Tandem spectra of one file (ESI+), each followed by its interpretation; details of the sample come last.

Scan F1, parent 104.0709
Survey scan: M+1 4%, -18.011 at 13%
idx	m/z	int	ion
1	57.0341	1229	C3H5O+ (loss of CH5NO)
2	58.0659	9999	C3H8N+ (loss of CH2O2)
3	60.0815	1513	C3H10N+ (loss of CO2)
4	62.9297	1294
5	86.0605	3534	C4H8NO+ (loss of H2O)
6	104.0710	5449	precursor
Identity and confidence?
Tentatively 3-aminoisobutanoic acid, CC(CN)C(=O)O or a related isomer (C4H9NO2, [M+H]+). RT = 762 s Collision energy 35.
Structure candidates for C4H9NO2 [M+H]+, most likely first: 3-aminoisobutanoic acid, CC(CN)C(=O)O (35%) | something else (65%)

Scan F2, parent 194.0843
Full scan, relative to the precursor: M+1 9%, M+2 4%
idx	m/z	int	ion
1	71.0736	1173
2	72.0814	9999	C4H10N+
3	79.9809	500
4	123.0111	3332	C3H7O3S+ (loss of C4H9N)
5	141.0218	1027
6	147.0807	2175
7	148.1136	1076
8	164.0371	1191	C5H10NO3S+ (loss of C2H6)
9	194.0846	9770	precursor
Which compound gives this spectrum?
Best ion formula, uncertain: C7H16NO3S+. RT = 797 s Collision energy 35.

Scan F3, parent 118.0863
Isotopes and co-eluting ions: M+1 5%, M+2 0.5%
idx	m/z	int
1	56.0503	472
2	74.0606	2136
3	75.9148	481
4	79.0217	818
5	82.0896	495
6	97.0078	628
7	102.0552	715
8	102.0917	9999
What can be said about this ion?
Ion formula C5H12NO2+; adduct and structure open. RT = 804 s Collision energy 35.

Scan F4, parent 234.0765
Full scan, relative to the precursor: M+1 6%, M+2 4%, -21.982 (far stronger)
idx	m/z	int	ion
1	112.0737	2279	C4H11NNaO+
2	119.0486	338
3	122.8375	351
4	144.9929	9999	C3H6NaO3S+ (loss of C4H11NO)
5	186.0191	2018
6	190.1762	313
7	214.9910	378
8	234.0759	2815	precursor
Which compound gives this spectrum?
Tentatively C[N+](C)(CCO)CCCS(=O)(=O)[O-] (C7H17NO4S, [M+Na]+). RT = 763 s Collision energy 35.
Structure candidates for C7H17NO4S [M+Na]+, most likely first: C[N+](C)(CCO)CCCS(=O)(=O)[O-] (52%) | something else (48%)

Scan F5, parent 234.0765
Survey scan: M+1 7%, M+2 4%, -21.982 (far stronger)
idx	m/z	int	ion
1	82.9234	259
2	100.1183	287
3	112.0736	2101	C4H11NNaO+
4	144.9929	9999	C3H6NaO3S+ (loss of C4H11NO)
5	154.1946	290
6	166.7899	274
7	178.8210	292
8	186.0195	1947
9	207.2628	298
10	234.0764	3427	precursor
Which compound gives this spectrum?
Tentatively C[N+](C)(CCO)CCCS(=O)(=O)[O-] (C7H17NO4S, [M+Na]+). RT = 786 s Collision energy 35.
Structure candidates for C7H17NO4S [M+Na]+, most likely first: C[N+](C)(CCO)CCCS(=O)(=O)[O-] (52%) | something else (48%)

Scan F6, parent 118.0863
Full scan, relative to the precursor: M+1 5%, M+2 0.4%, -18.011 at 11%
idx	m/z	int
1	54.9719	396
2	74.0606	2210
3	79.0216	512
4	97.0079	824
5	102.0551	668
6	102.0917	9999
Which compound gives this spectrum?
Ion formula C5H12NO2+; adduct and structure open. RT = 779 s Collision energy 35.

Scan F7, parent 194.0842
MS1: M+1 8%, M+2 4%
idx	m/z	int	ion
1	58.9151	474
2	71.0735	711
3	72.0814	9833	C4H10N+
4	123.0110	3447	C3H7O3S+ (loss of C4H9N)
5	135.0441	1011
6	147.0805	1781
7	148.1122	1069
8	164.0379	1307	C5H10NO3S+ (loss of C2H6)
9	174.8281	491
10	194.0844	9999	precursor
Identity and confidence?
Best ion formula, uncertain: C7H16NO3S+. RT = 773 s Collision energy 35.

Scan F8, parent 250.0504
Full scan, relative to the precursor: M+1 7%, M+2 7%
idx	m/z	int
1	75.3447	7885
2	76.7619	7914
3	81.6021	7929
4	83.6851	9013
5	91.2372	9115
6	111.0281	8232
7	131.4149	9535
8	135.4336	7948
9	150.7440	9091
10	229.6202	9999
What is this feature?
Ion formula C7H17KNO4S+; adduct and structure open. Another ion of the same compound would help confirm this. Some main peaks are unassigned, so the spectrum may be mixed. RT = 776 s Collision energy 35.

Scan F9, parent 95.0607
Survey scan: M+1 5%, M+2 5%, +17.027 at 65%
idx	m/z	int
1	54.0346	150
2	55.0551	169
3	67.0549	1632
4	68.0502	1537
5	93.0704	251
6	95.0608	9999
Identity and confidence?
Likely formula C5H6N2 ([M+H]+, ion C5H7N2+). RT = 773 s Collision energy 35.

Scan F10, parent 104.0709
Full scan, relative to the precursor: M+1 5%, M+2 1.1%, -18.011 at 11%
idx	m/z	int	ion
1	57.0340	1317	C3H5O+ (loss of CH5NO)
2	58.0659	9999	C3H8N+ (loss of CH2O2)
3	60.0815	1904	C3H10N+ (loss of CO2)
4	62.9296	1182
5	86.0606	4868	C4H8NO+ (loss of H2O)
6	104.0710	6966	precursor
Best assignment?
Tentatively 3-aminoisobutanoic acid, CC(CN)C(=O)O or a related isomer (C4H9NO2, [M+H]+). RT = 786 s Collision energy 35.
Structure candidates for C4H9NO2 [M+H]+, most likely first: 3-aminoisobutanoic acid, CC(CN)C(=O)O (35%) | something else (65%)

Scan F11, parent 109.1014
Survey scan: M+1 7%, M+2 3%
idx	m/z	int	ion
1	55.9867	1040
2	67.0549	9999	C5H7+ (loss of C3H6)
3	81.0705	3174	C6H9+ (loss of C2H4)
4	94.0419	1534
5	106.0214	998
6	109.1014	8910	precursor
Annotation?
Best ion formula, uncertain: C8H13+. RT = 786 s Collision energy 35.

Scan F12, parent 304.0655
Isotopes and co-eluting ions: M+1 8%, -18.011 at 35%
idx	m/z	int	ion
1	84.0449	7211	C4H6NO+
2	102.0555	3869	C4H8NO2+
3	112.9144	3003
4	165.8015	3288
5	167.9813	2888
6	194.0447	7529	C9H8NO4+
7	212.0562	9999	C9H10NO5+ (loss of C2H4O4)
8	284.7209	3464
Annotation?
Likely formula C11H15NO10 ([M+H-H2O]+, ion C11H14NO9+). Another ion of the same compound would help confirm this. RT = 763 s Collision energy 35.

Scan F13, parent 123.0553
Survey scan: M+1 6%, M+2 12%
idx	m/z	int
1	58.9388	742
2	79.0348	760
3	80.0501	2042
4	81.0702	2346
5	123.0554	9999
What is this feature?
Best ion formula, uncertain: C6H7N2O+. RT = 776 s Collision energy 35.

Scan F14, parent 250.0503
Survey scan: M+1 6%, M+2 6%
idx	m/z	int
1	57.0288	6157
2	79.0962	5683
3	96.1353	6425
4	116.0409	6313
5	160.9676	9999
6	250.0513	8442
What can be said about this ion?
Ion formula C7H17KNO4S+; adduct and structure open. Another ion of the same compound would help confirm this. Some main peaks are unassigned, so the spectrum may be mixed. RT = 801 s Collision energy 35.

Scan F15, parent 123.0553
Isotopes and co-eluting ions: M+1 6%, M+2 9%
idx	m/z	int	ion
1	67.0548	1431	C5H7+ (loss of CN2O)
2	80.0498	1113	C5H6N+ (loss of HNCO)
3	81.0706	1836
4	123.0554	9999	precursor
Annotation?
Ion formula C6H7N2O+; adduct and structure open. This scan alone may not settle the call. RT = 800 s Collision energy 35.

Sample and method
Organism: Mus musculus
Mass spectrometer: Thermo Q Exactive Orbitrap
Preparation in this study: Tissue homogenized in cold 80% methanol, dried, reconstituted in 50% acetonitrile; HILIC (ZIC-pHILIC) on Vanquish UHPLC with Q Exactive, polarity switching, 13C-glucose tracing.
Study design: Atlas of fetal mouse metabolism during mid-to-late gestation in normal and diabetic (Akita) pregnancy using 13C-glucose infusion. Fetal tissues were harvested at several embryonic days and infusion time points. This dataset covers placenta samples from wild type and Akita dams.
Material: placenta
Method: HILIC, polarity switching, 13C-glucose tracing
Genotype: wild type
This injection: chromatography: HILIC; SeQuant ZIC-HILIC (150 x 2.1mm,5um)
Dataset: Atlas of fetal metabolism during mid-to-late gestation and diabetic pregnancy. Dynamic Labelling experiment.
